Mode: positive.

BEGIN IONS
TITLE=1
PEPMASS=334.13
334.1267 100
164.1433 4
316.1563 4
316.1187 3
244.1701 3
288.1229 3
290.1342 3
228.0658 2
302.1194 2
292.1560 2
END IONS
Probably not a sample metabolite as such: calcium adduct ion, CaC14H25NO4Na+. Confidence 0.59. Observed at 198 s.

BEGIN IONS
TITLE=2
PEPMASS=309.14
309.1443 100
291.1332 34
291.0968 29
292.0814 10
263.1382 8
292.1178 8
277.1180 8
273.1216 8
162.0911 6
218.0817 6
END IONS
Not annotated. Observed at 178 s.

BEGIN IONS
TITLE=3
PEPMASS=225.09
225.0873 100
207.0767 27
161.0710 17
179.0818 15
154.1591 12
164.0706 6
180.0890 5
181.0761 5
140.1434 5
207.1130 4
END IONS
Unassigned. Observed at 182 s.

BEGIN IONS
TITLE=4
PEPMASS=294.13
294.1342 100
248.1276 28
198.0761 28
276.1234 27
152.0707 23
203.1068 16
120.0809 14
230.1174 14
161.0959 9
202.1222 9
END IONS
Low-mass fragments fit 152.0707 C8H10NO2+, 120.0809 C8H10N+. Observed at 194 s.

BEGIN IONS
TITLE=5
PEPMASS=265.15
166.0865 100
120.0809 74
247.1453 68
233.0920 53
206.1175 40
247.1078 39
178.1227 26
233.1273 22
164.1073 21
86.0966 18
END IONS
Low-mass fragments fit 120.0809 C8H10N+, 86.0966 C5H12N+. Observed at 198 s.

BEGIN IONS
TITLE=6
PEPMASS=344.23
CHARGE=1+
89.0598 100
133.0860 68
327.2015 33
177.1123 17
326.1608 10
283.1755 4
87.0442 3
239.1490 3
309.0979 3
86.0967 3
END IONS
Low-mass fragments fit 133.0860 C6H13O3+, 89.0598 C4H9O2+. Observed at 192 s.

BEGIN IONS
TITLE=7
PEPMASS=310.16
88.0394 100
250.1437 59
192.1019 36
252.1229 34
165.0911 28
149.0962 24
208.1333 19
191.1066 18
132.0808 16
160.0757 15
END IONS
Probably not a sample metabolite as such: calcium adduct ion, CaC11H30N2O3S+. Confidence 0.53. Observed at 187 s.

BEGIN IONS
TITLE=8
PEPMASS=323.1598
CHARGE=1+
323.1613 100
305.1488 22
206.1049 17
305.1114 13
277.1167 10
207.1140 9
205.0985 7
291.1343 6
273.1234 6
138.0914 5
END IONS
Low-mass fragments fit 138.0914 C8H12NO+. Observed at 190 s.

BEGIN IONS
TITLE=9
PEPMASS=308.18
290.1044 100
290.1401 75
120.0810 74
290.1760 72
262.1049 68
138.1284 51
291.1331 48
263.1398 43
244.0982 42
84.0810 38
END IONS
Low-mass fragments fit 138.1284 C9H16N+, 120.0810 C8H10N+, 84.0810 C5H10N+. Observed at 183 s.

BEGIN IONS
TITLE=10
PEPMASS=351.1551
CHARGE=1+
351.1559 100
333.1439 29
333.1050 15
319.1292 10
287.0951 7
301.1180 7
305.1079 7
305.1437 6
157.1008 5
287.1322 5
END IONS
Unknown. Observed at 182 s.

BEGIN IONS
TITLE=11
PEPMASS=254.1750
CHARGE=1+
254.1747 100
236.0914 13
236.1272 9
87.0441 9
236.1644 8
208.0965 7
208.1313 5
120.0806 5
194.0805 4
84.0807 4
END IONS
Low-mass fragments fit 120.0806 C8H10N+, 87.0441 C4H7O2+, 84.0807 C5H10N+. Observed at 191 s.

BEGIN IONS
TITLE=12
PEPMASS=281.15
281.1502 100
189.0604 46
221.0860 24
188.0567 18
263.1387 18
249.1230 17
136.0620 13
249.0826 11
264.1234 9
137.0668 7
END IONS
Low-mass fragments fit 136.0620 C5H6N5+. Observed at 191 s.

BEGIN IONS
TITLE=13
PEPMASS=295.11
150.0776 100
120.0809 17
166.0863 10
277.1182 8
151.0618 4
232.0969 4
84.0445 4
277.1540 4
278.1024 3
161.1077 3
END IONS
Low-mass fragments fit 150.0776 C6H8N5+, 120.0809 C8H10N+. Observed at 180 s.

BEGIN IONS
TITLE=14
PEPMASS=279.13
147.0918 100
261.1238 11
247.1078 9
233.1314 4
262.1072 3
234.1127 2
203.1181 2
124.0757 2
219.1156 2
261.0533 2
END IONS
Unassigned. Observed at 188 s.

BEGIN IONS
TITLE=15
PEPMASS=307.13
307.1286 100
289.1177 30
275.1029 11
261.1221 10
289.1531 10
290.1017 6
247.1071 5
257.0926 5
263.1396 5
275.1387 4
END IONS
Not annotated. Observed at 179 s.

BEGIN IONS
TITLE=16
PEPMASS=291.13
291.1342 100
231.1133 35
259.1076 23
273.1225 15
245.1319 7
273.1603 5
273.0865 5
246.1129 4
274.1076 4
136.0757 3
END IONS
Low-mass fragments fit 136.0757 C8H10NO+. Observed at 187 s.

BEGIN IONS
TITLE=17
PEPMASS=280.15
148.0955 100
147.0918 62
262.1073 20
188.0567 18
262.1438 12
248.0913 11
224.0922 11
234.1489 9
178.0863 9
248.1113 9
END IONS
Unassigned. Observed at 193 s.

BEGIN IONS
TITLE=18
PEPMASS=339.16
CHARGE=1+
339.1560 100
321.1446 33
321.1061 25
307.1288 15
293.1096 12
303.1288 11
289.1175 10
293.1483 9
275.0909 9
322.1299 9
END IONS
Probably not a sample metabolite as such: calcium adduct ion, CaC15H27N2O4+. Confidence 0.58. Observed at 185 s.

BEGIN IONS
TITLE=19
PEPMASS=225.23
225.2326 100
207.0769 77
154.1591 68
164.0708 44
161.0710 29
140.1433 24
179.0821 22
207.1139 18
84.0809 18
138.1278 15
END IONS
Unassigned. Observed at 184 s.

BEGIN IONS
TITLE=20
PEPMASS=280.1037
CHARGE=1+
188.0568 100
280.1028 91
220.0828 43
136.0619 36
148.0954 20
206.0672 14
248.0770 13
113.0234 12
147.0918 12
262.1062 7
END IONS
Low-mass fragments fit 136.0619 C5H6N5+, 113.0234 C5H5O3+. Observed at 192 s.

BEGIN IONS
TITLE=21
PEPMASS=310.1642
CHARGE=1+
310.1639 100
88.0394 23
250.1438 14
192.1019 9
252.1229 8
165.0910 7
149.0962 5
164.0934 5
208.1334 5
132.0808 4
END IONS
Low-mass fragments fit 164.0934 C7H10N5+, 149.0962 C10H13O+, 132.0808 C9H10N+, 88.0394 C3H6NO2+. Observed at 180 s.

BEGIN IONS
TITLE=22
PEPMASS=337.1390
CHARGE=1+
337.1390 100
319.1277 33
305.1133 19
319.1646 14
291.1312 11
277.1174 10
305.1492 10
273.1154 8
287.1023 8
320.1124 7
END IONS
No annotation. Observed at 198 s.

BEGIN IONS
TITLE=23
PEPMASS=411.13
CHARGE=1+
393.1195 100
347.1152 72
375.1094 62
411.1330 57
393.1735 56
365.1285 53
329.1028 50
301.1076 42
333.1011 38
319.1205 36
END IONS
Not annotated. Observed at 186 s.

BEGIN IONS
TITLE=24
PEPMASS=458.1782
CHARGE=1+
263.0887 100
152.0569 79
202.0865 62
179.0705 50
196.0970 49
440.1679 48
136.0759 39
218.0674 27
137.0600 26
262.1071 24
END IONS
Low-mass fragments fit 136.0759 C8H10NO+. Observed at 197 s.

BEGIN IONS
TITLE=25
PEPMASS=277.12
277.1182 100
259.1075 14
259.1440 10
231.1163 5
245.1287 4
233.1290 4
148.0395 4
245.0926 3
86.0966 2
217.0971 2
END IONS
Probably not a sample metabolite as such: calcium adduct ion, CaC11H22N2O2Na+. Confidence 0.54. Observed at 177 s.

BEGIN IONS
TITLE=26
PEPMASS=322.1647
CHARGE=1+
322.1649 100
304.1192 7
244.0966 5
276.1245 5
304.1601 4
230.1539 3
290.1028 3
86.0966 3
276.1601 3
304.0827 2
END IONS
Low-mass fragments fit 86.0966 C5H12N+. Observed at 197 s.

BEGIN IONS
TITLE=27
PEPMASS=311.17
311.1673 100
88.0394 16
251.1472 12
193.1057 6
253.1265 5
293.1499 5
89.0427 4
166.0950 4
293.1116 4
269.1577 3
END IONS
Low-mass fragments fit 88.0394 C3H6NO2+. Observed at 193 s.

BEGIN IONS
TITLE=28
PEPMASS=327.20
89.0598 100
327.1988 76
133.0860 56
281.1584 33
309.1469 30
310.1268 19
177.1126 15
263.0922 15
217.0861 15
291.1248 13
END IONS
Low-mass fragments fit 133.0860 C6H13O3+, 89.0598 C4H9O2+. Observed at 195 s.

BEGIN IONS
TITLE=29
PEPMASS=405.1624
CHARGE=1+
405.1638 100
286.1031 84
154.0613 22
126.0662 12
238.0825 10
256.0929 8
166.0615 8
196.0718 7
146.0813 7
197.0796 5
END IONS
Low-mass fragments fit 154.0613 C6H8N3O2+, 146.0813 C6H12NO3+, 126.0662 C5H8N3O+. Observed at 180 s.

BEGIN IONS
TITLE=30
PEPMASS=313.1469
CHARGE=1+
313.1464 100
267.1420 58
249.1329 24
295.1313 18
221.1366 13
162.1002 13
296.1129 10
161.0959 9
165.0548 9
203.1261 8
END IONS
Not annotated. Observed at 185 s.

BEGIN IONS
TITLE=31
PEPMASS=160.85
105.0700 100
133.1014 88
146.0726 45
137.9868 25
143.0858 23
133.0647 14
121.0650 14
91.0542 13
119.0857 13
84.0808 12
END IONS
No annotation. Observed at 200 s.

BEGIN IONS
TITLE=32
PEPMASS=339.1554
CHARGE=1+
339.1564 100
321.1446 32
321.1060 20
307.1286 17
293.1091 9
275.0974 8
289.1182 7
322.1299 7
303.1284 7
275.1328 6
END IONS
No confident match or formula. Observed at 176 s.

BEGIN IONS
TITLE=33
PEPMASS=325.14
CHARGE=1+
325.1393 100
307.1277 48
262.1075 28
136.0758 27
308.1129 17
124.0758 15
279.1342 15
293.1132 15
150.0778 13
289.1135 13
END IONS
Low-mass fragments fit 136.0758 C8H10NO+, 124.0758 C7H10NO+. Observed at 183 s.

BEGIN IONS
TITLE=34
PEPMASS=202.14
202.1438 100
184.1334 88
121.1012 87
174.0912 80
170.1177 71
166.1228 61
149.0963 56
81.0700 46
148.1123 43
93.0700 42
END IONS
Unknown. Observed at 189 s.

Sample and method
Source given for the study: environmental samples
MS platform: Q Exactive
Preparation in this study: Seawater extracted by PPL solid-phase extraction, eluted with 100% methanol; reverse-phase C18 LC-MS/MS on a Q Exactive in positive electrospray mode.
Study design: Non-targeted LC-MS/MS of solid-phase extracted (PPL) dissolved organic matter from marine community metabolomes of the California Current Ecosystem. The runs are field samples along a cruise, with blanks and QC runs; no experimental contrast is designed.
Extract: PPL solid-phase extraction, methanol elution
Latitude and longitude as deposited: 34.85 N, 121.45 W
Material: seawater dissolved organic matter
Method: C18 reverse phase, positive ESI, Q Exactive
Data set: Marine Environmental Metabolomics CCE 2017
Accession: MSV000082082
